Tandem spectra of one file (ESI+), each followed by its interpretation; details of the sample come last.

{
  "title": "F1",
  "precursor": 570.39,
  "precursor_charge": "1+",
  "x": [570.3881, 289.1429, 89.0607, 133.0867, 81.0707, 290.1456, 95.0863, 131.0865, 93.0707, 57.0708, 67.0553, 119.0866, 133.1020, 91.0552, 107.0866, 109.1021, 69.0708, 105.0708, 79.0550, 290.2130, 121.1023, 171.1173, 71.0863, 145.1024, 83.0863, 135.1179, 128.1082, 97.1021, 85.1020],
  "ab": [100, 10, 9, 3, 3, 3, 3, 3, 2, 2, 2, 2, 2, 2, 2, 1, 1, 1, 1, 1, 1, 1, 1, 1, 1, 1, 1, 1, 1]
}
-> Small ions: 171.1173 C13H15+, 133.1020 C10H13+, 133.0867 C6H13O3+, 83.0863 C6H11+. Possible markers: 133.0867 (polyethylene glycol unit). Formula: undetermined. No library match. RT = 8.0 min

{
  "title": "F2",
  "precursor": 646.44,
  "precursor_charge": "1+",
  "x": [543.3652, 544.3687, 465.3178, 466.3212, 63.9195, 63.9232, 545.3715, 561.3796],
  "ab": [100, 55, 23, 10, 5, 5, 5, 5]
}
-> Best ion formula, uncertain: C36H62NaO8+. What was isolated is the M+1 isotope of that ion. Estimated probability 0.51. RT = 8.2 min

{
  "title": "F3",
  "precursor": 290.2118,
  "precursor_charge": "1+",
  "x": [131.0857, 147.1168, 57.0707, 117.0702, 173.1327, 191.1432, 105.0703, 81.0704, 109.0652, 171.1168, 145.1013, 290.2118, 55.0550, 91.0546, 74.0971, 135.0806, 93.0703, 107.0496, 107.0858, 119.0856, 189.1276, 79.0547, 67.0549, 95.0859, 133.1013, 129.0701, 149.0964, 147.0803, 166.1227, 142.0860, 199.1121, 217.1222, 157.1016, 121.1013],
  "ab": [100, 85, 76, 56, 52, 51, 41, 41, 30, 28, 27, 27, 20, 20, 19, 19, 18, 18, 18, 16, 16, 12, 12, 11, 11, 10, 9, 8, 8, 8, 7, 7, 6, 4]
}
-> Small ions: 173.1327 C13H17+, 171.1168 C13H15+, 166.1227 C10H16NO+, 157.1016 C12H13+, 149.0964 C10H13O+, 147.1168 C11H15+, 145.1013 C11H13+, 135.0806 C9H11O+, 133.1013 C10H13+, 131.0857 C10H11+, 129.0701 C10H9+, 119.0856 C9H11+, 117.0702 C9H9+, 109.0652 C7H9O+, 107.0858 C8H11+, 107.0496 C7H7O+, 105.0703 C8H9+, 95.0859 C7H11+, 93.0703 C7H9+, 91.0546 C7H7+, 81.0704 C6H9+, 79.0547 C6H7+, 74.0971 C4H12N+, 67.0549 C5H7+. Possible markers: 91.0546 (benzyl or tropylium). Formula: undetermined. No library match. RT = 8.2 min

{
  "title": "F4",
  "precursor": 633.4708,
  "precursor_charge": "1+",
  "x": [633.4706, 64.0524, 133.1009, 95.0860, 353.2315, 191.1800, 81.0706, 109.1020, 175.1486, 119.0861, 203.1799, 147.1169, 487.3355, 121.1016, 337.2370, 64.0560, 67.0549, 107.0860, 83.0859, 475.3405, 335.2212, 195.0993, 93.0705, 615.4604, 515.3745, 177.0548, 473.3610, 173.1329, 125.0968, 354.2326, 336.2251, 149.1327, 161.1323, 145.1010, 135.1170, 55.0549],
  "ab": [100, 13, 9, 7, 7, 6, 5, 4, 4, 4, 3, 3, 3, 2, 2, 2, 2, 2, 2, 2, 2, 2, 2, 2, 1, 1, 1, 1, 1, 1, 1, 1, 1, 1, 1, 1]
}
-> Small ions: 173.1329 C13H17+, 161.1323 C12H17+, 149.1327 C11H17+, 147.1169 C11H15+, 145.1010 C11H13+, 135.1170 C10H15+, 133.1009 C10H13+, 125.0968 C8H13O+, 119.0861 C9H11+, 109.1020 C8H13+, 107.0860 C8H11+, 95.0860 C7H11+, 93.0705 C7H9+, 83.0859 C6H11+, 81.0706 C6H9+, 67.0549 C5H7+. Formula: undetermined. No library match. RT = 7.7 min

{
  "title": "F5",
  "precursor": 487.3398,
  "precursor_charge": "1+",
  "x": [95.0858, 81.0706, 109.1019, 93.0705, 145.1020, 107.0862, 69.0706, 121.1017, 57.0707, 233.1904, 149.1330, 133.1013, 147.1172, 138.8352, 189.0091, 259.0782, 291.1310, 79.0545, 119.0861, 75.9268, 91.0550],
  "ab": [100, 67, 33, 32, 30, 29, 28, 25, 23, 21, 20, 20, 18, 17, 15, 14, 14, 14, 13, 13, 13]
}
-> Small ions: 149.1330 C11H17+, 147.1172 C11H15+, 145.1020 C11H13+, 133.1013 C10H13+, 119.0861 C9H11+, 109.1019 C8H13+, 107.0862 C8H11+, 95.0858 C7H11+, 93.0705 C7H9+, 81.0706 C6H9+, 79.0545 C6H7+, 69.0706 C5H9+. Formula: undetermined. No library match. RT = 8.2 min

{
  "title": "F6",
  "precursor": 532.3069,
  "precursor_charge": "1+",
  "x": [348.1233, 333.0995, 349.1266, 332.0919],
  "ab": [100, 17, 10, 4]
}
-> Formula: undetermined. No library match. RT = 8.2 min

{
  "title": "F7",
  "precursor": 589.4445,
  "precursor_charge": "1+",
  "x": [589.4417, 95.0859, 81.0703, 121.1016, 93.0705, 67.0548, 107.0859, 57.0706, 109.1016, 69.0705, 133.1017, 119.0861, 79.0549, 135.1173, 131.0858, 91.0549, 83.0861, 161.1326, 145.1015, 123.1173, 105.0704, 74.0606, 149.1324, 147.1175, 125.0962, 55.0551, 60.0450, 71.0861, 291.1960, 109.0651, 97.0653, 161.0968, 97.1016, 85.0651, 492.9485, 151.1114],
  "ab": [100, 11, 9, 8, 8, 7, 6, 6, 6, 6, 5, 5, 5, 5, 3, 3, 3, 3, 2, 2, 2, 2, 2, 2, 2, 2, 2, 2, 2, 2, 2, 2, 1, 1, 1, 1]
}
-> Small ions: 161.1326 C12H17+, 149.1324 C11H17+, 147.1175 C11H15+, 145.1015 C11H13+, 135.1173 C10H15+, 133.1017 C10H13+, 131.0858 C10H11+, 125.0962 C8H13O+, 123.1173 C9H15+, 119.0861 C9H11+, 109.1016 C8H13+, 109.0651 C7H9O+, 107.0859 C8H11+, 105.0704 C8H9+, 97.1016 C7H13+, 97.0653 C6H9O+, 95.0859 C7H11+, 93.0705 C7H9+, 91.0549 C7H7+, 85.0651 C5H9O+, 83.0861 C6H11+, 81.0703 C6H9+, 79.0549 C6H7+, 74.0606 C3H8NO+, 71.0861 C5H11+, 69.0705 C5H9+, 67.0548 C5H7+, 60.0450 C2H6NO+, 57.0706 C4H9+. Possible markers: 91.0549 (benzyl or tropylium). Formula: undetermined. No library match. RT = 8.0 min

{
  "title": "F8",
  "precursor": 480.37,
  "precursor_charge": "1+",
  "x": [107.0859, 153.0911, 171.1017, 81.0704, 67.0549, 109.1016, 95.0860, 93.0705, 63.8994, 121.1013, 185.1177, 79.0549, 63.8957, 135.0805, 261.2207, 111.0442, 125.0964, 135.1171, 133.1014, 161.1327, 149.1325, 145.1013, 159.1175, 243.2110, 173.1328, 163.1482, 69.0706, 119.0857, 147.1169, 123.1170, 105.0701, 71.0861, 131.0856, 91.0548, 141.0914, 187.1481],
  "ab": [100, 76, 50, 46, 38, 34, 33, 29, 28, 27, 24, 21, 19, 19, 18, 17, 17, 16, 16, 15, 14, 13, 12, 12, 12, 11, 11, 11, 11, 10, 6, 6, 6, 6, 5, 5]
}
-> Small ions: 173.1328 C13H17+, 171.1017 C9H15O3+, 163.1482 C12H19+, 161.1327 C12H17+, 159.1175 C12H15+, 149.1325 C11H17+, 147.1169 C11H15+, 145.1013 C11H13+, 141.0914 C8H13O2+, 135.1171 C10H15+, 135.0805 C9H11O+, 133.1014 C10H13+, 131.0856 C10H11+, 125.0964 C8H13O+, 123.1170 C9H15+, 119.0857 C9H11+, 111.0442 C6H7O2+, 109.1016 C8H13+, 107.0859 C8H11+, 105.0701 C8H9+, 95.0860 C7H11+, 93.0705 C7H9+, 91.0548 C7H7+, 81.0704 C6H9+, 79.0549 C6H7+, 71.0861 C5H11+, 69.0706 C5H9+, 67.0549 C5H7+. Formula: undetermined. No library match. RT = 7.8 min

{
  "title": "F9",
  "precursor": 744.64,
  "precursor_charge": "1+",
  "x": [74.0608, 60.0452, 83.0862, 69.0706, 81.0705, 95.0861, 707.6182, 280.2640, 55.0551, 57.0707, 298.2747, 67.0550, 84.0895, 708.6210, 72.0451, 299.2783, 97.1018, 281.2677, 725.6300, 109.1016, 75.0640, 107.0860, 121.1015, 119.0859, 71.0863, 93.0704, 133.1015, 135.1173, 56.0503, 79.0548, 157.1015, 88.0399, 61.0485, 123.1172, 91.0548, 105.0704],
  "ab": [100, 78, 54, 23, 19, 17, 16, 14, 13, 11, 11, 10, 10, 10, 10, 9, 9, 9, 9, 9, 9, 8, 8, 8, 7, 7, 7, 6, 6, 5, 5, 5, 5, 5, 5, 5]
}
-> Small ions: 157.1015 C12H13+, 135.1173 C10H15+, 133.1015 C10H13+, 119.0859 C9H11+, 109.1016 C8H13+, 107.0860 C8H11+, 97.1018 C7H13+, 95.0861 C7H11+, 93.0704 C7H9+, 88.0399 C3H6NO2+, 83.0862 C6H11+, 81.0705 C6H9+, 79.0548 C6H7+, 74.0608 C3H8NO+, 72.0451 C3H6NO+. Formula: undetermined. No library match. RT = 8.1 min

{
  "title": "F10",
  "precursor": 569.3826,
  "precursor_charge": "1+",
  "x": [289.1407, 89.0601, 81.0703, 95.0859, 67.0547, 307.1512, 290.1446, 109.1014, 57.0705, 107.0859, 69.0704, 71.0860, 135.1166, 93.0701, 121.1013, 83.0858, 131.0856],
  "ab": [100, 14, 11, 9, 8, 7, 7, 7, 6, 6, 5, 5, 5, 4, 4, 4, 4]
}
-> Small ions: 109.1014 C8H13+, 107.0859 C8H11+, 95.0859 C7H11+, 89.0601 C4H9O2+, 81.0703 C6H9+, 71.0860 C5H11+, 69.0704 C5H9+, 67.0547 C5H7+, 57.0705 C4H9+. Formula: undetermined. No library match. RT = 8.2 min

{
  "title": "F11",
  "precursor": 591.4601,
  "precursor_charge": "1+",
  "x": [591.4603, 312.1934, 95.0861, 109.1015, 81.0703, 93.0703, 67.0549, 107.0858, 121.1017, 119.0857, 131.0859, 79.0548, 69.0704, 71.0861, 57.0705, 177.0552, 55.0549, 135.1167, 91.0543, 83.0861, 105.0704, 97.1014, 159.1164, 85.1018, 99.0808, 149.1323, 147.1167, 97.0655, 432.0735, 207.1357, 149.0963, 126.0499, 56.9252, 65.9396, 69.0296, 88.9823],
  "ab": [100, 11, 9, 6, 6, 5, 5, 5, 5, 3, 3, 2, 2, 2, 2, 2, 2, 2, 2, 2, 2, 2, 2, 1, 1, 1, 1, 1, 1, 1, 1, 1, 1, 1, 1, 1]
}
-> Small ions: 149.1323 C11H17+, 149.0963 C10H13O+, 147.1167 C11H15+, 135.1167 C10H15+, 131.0859 C10H11+, 119.0857 C9H11+, 109.1015 C8H13+, 107.0858 C8H11+, 105.0704 C8H9+, 99.0808 C6H11O+, 97.1014 C7H13+, 97.0655 C6H9O+, 95.0861 C7H11+, 93.0703 C7H9+, 91.0543 C7H7+, 85.1018 C6H13+, 83.0861 C6H11+, 81.0703 C6H9+, 79.0548 C6H7+, 71.0861 C5H11+, 69.0704 C5H9+, 67.0549 C5H7+, 57.0705 C4H9+, 55.0549 C4H7+. Possible markers: 91.0543 (benzyl or tropylium). Formula: undetermined. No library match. RT = 8.2 min

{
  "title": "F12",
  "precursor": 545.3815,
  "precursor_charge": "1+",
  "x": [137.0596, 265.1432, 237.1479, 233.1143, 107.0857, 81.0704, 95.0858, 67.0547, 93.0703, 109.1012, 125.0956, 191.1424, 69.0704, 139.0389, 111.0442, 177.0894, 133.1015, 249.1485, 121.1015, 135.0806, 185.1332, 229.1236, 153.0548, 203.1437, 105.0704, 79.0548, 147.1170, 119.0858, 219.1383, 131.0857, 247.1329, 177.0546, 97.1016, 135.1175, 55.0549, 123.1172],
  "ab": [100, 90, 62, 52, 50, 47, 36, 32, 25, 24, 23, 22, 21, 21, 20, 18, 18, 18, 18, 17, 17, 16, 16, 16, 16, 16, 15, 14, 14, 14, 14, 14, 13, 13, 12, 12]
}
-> Small ions: 153.0548 C8H9O3+, 147.1170 C11H15+, 139.0389 C7H7O3+, 135.1175 C10H15+, 135.0806 C9H11O+, 133.1015 C10H13+, 131.0857 C10H11+, 123.1172 C9H15+, 119.0858 C9H11+, 111.0442 C6H7O2+, 109.1012 C8H13+, 107.0857 C8H11+, 105.0704 C8H9+, 97.1016 C7H13+, 95.0858 C7H11+, 93.0703 C7H9+, 81.0704 C6H9+, 79.0548 C6H7+, 69.0704 C5H9+, 67.0547 C5H7+, 55.0549 C4H7+. Formula: undetermined. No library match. RT = 7.7 min

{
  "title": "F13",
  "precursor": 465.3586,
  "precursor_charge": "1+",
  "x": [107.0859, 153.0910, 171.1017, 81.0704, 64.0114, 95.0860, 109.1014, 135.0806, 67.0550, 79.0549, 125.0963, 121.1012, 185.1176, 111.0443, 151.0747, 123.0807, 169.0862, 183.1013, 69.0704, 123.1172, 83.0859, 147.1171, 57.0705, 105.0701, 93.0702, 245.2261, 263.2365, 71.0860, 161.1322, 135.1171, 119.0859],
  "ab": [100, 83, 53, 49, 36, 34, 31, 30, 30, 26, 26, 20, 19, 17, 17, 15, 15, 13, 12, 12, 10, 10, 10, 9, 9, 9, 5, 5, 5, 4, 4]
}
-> Small ions: 171.1017 C9H15O3+, 147.1171 C11H15+, 135.0806 C9H11O+, 125.0963 C8H13O+, 123.1172 C9H15+, 123.0807 C8H11O+, 111.0443 C6H7O2+, 109.1014 C8H13+, 107.0859 C8H11+, 105.0701 C8H9+, 95.0860 C7H11+, 93.0702 C7H9+, 83.0859 C6H11+, 81.0704 C6H9+, 79.0549 C6H7+, 69.0704 C5H9+, 57.0705 C4H9+. Formula: undetermined. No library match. RT = 8.1 min

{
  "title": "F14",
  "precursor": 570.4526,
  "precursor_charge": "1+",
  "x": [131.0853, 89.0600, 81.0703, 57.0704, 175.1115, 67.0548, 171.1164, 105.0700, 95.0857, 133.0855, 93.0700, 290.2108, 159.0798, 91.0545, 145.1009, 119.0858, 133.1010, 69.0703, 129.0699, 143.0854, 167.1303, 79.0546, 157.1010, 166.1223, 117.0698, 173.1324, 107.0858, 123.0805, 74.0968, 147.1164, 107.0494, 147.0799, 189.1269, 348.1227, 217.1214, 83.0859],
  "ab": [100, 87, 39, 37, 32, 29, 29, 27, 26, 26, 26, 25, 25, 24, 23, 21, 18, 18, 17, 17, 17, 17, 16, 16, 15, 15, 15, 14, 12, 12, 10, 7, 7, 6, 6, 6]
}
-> Small ions: 173.1324 C13H17+, 157.1010 C12H13+, 145.1009 C11H13+, 143.0854 C11H11+, 133.1010 C10H13+, 131.0853 C10H11+, 129.0699 C10H9+, 123.0805 C8H11O+, 119.0858 C9H11+, 117.0698 C9H9+, 107.0858 C8H11+, 107.0494 C7H7O+, 105.0700 C8H9+, 95.0857 C7H11+, 93.0700 C7H9+, 91.0545 C7H7+, 89.0600 C4H9O2+, 83.0859 C6H11+, 81.0703 C6H9+, 79.0546 C6H7+, 74.0968 C4H12N+, 69.0703 C5H9+, 67.0548 C5H7+, 57.0704 C4H9+. Possible markers: 91.0545 (benzyl or tropylium), 89.0600 (polyethylene glycol unit). Formula: undetermined. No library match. RT = 8.1 min

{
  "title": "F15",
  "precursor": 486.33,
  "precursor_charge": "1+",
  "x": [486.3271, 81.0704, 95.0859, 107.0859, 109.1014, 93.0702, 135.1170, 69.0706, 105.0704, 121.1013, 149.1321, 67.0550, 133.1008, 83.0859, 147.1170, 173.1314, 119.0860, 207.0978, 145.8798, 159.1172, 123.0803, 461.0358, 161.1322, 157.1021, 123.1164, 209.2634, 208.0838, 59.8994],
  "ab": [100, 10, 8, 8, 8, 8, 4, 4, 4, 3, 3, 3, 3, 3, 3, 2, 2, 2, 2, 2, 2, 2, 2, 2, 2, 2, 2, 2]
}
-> Best ion formula, uncertain: C30H45O5+. What was isolated is the M+1 isotope of that ion. Estimated probability 0.70. RT = 7.8 min

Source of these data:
Organism or sample type: Euphorbiaceae
MS platform: Q-Exactive Plus
Preparation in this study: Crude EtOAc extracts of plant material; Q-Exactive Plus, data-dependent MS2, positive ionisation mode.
Method: Q-Exactive Plus, ddMS2, positive mode
Extract: ethyl acetate
Material: plant crude extract
Setting: New Caledonia
Data set: New Caledonian Euphorbiaceae part1
Accession: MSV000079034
